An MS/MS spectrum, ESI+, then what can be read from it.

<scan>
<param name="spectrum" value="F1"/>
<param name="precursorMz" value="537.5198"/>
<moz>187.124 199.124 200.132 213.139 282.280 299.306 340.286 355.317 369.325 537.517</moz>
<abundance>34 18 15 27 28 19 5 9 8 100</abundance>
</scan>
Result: Not annotated. It comes off at 544 s.

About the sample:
Mass spectrometer: maXis
Method: RP C18 LC-MS/MS positive, maXis qTOF
Run type: blank
Project: AMG 500 antibiotics 09222016
Tags: Fecal, American Gut, antibiotic
